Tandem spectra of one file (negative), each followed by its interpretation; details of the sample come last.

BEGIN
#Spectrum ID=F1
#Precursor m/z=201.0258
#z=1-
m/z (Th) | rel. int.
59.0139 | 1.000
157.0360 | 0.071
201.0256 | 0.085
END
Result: Formula candidates: C5H13O4S2-, score 0.15. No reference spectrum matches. Eluted at 570 s. Energy setting: 77.

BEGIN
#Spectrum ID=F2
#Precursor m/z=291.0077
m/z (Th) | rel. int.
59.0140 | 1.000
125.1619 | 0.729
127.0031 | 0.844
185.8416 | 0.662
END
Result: Tentative composition C7H14Cl2N2O4P-. Eluted at 578 s. Energy setting: 77.

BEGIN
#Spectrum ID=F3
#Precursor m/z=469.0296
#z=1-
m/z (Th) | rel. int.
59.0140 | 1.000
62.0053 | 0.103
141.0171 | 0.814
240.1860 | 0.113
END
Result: Probably not a sample metabolite as such: salt cluster ion, C12H18O12Na5-. This scan alone may not settle the call. Estimated probability 0.71. Eluted at 571 s. Energy setting: 77.

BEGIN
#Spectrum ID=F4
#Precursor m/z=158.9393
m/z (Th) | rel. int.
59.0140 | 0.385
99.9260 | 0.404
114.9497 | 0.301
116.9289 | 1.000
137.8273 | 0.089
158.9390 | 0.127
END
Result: Likely inorganic or metal-containing ion. Estimated probability 0.80. Eluted at 572 s. Energy setting: 77.

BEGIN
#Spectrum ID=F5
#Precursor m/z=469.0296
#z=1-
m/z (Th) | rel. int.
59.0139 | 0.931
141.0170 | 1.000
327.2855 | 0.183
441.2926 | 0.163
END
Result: Probably not a sample metabolite as such: salt cluster ion, C12H18O12Na5-. This scan alone may not settle the call. Estimated probability 0.90. Eluted at 575 s. Energy setting: 77.

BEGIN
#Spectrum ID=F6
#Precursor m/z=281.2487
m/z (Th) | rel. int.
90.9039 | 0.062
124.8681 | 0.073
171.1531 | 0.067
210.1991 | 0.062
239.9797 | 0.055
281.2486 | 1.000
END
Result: Ion formula C18H33O2-; adduct and structure open. Eluted at 571 s. Energy setting: 77.

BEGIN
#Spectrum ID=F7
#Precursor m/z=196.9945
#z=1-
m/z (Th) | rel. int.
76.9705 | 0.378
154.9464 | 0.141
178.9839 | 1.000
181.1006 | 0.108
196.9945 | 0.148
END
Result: Likely inorganic or metal-containing ion. This scan alone may not settle the call. Estimated probability 0.78. Eluted at 573 s. Energy setting: 77.

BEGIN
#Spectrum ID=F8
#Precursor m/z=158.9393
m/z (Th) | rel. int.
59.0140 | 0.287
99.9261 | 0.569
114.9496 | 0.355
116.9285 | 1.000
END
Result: Likely inorganic or metal-containing ion. Estimated probability 0.80. Eluted at 576 s. Energy setting: 77.

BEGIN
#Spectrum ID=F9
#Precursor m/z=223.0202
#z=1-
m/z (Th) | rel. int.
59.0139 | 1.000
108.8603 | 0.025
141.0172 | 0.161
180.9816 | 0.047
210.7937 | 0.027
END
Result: Probably not a sample metabolite as such: salt cluster ion, C6H9O6Na2-. Estimated probability 0.97. Eluted at 569 s. Energy setting: 77.

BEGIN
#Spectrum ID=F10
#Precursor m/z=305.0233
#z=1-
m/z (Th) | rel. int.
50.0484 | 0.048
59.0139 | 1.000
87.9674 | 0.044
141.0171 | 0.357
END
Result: Probably not a sample metabolite as such: salt cluster ion, C8H12O8Na3-. This scan alone may not settle the call. Estimated probability 0.95. Eluted at 575 s. Energy setting: 77.

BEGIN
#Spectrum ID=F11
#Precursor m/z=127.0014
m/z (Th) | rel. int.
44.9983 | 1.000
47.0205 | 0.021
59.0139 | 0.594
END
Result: Probably not a sample metabolite as such: salt cluster ion, C3H4O4Na-. This scan alone may not settle the call. Estimated probability 0.95. Eluted at 575 s. Energy setting: 77.

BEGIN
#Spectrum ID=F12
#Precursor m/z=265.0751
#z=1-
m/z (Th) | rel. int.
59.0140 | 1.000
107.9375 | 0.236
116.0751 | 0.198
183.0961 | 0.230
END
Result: Tentative composition C10H17O6S-. This scan alone may not settle the call. Estimated probability 0.82. Eluted at 569 s. Energy setting: 77.
Peaks:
  59.0140 C2H3O2-

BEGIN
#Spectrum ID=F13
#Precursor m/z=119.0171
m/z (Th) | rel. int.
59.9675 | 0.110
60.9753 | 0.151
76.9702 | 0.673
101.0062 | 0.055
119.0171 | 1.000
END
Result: Tentative composition C4H7O2S-. Likely class: Sulfonyls. Estimated probability 0.51. Eluted at 571 s. Energy setting: 77.
Peaks:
  60.9753 CHOS- (loss of C3H6O)
  76.9702 CHO2S- (loss of C3H6)
  101.0062 C4H5OS- (loss of H2O)
  119.0171 precursor

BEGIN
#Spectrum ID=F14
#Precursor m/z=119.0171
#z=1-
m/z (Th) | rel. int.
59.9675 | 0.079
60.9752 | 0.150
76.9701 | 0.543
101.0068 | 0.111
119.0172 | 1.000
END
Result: Tentative composition C4H7O2S-. Likely class: Sulfonyls. Estimated probability 0.51. Eluted at 575 s. Energy setting: 77.
Peaks:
  60.9752 CHOS- (loss of C3H6O)
  76.9701 CHO2S- (loss of C3H6)
  101.0068 C4H5OS- (loss of H2O)
  119.0172 precursor

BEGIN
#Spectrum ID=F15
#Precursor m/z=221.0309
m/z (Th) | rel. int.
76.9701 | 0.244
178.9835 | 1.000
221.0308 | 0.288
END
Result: Likely inorganic or metal-containing ion. Estimated probability 0.80. Eluted at 577 s. Energy setting: 77.

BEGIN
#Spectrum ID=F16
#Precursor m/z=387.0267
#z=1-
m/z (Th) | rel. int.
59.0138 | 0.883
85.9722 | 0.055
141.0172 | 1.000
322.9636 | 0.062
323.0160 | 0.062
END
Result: Probably not a sample metabolite as such: salt cluster ion, C10H15O10Na4-. This scan alone may not settle the call. Estimated probability 0.82. Eluted at 573 s. Energy setting: 77.

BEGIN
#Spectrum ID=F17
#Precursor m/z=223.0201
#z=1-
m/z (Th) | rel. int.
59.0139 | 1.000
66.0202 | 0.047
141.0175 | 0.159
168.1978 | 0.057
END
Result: Probably not a sample metabolite as such: salt cluster ion, C6H9O6Na2-. Estimated probability 0.97. Eluted at 579 s. Energy setting: 77.

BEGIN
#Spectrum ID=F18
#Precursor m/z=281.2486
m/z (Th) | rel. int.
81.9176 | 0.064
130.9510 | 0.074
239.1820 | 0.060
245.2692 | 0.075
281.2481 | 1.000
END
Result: Ion formula C18H33O2-; adduct and structure open. Eluted at 574 s. Energy setting: 77.

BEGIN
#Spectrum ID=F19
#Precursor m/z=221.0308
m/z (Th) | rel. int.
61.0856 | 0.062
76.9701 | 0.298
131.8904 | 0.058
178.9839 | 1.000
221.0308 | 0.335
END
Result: Likely inorganic or metal-containing ion. Estimated probability 0.65. Eluted at 573 s. Energy setting: 77.

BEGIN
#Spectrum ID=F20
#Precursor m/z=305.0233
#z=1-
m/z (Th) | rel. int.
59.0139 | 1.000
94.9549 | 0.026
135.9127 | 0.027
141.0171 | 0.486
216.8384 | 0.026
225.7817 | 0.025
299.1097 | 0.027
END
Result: Probably not a sample metabolite as such: salt cluster ion, C8H12O8Na3-. This scan alone may not settle the call. Estimated probability 0.95. Eluted at 572 s. Energy setting: 77.

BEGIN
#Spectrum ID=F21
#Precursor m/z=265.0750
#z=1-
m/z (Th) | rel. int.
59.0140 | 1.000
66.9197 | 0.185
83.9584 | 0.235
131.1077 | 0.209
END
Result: Tentative composition C10H17O6S-. This scan alone may not settle the call. Estimated probability 0.82. Eluted at 573 s. Energy setting: 77.
Peaks:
  59.0140 C2H3O2-
  131.1077 C7H15O2- (loss of C3H2O4S)

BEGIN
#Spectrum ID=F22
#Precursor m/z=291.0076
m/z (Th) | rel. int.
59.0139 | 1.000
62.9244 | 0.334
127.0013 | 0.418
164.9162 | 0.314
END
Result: Tentative composition C7H14Cl2N2O4P-. Eluted at 570 s. Energy setting: 77.

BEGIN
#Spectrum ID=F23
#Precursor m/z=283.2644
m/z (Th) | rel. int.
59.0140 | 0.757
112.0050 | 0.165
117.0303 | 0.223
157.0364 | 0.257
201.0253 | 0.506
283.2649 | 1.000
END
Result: C18H35O2-; most likely C18H36O2 as [M-H]-. No structure assigned. The spectrum may be mixed. Eluted at 578 s. Energy setting: 77.

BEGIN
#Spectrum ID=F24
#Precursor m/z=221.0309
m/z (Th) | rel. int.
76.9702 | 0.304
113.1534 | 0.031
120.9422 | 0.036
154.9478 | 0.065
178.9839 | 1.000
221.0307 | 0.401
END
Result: Likely inorganic or metal-containing ion. Estimated probability 0.80. Eluted at 570 s. Energy setting: 77.

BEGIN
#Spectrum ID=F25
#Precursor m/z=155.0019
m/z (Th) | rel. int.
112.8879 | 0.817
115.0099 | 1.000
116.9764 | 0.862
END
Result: Tentative composition C3H7O5S-. This scan alone may not settle the call. Much of the strong signal is not assigned to this ion. Eluted at 571 s. Energy setting: 77.

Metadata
Organism: Escherichia coli
Instrument: Thermo Orbitrap Exploris 240
Preparation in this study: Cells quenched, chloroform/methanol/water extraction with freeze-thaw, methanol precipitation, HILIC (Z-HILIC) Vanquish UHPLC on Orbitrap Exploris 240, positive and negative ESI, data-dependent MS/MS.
Sample metadata: dose: 4x MIC; strain: clinical isolate; material: bacterial cell pellet; time: 2 h
Title: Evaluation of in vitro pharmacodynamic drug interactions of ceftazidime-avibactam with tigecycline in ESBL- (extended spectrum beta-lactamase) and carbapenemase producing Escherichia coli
